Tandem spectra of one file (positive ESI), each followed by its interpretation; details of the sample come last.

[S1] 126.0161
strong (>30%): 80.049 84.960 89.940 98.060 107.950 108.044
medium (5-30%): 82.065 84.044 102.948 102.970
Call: Unassigned. RT 2.8 min.

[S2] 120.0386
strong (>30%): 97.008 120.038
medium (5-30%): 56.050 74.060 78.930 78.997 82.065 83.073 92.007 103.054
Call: Losses from the precursor: C2H4 to 92.007. RT 2.8 min.

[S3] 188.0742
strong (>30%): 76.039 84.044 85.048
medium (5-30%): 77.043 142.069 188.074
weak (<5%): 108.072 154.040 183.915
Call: The ion is C7H11N2O4+. Likely class: Carboxylic acids and derivatives. The selected precursor is its M+1 isotope peak. Estimated probability 0.98. RT 3.0 min.

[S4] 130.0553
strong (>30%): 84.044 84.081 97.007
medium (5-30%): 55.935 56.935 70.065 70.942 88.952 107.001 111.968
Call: Small ions: 84.081 C5H10N+, 70.065 C4H8N+. Often a marker: 84.081 (lysine or pipecolate immonium); isomers are possible. RT 3.0 min.

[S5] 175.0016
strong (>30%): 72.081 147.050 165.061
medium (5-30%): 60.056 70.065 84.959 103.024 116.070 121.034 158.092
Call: Not annotated. RT 3.0 min.

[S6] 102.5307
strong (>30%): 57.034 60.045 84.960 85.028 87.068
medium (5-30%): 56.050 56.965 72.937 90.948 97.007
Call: Not annotated. RT 3.1 min.

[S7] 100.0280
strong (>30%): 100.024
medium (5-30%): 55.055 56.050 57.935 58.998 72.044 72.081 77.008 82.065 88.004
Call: Unknown. RT 3.1 min.

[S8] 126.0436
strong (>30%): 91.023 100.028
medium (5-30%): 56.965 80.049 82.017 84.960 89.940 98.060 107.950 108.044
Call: Small ions: 80.049 C5H6N+. RT 3.1 min.

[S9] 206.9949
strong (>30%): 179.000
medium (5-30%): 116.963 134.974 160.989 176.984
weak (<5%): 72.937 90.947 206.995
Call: Probably not a sample metabolite as such: iron adduct ion, FeC5H11O5+. Estimated probability 0.88. RT 3.1 min.

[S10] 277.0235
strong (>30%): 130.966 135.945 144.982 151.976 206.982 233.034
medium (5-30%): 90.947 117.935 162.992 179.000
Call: Reads as inorganic or metal-containing ion. Estimated probability 0.80. RT 3.1 min.

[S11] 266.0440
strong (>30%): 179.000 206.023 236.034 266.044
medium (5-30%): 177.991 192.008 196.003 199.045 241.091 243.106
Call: Losses from the precursor: CH2O to 236.034, C2H4O2 to 206.023. RT 3.1 min.

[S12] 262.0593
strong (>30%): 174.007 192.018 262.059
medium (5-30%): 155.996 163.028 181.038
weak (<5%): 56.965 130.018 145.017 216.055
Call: Reads as metal adduct ion. Estimated probability 0.76. RT 3.1 min.

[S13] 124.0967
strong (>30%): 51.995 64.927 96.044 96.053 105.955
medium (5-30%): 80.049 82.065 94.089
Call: Not annotated. RT 3.1 min.

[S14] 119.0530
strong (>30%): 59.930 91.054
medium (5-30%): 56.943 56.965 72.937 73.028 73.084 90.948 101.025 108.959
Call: Unknown. RT 3.1 min.

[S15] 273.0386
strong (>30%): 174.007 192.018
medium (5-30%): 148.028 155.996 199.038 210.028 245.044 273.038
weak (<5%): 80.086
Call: Reads as metal adduct ion. Estimated probability 0.72. RT 3.1 min.

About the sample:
Organism: Homo sapiens
Preparation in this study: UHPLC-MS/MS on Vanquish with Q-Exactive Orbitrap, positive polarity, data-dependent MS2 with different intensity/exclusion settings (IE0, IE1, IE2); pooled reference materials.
This injection: method: LC-MS/MS positive, data-dependent MS2 setting IE2; material: serum
Data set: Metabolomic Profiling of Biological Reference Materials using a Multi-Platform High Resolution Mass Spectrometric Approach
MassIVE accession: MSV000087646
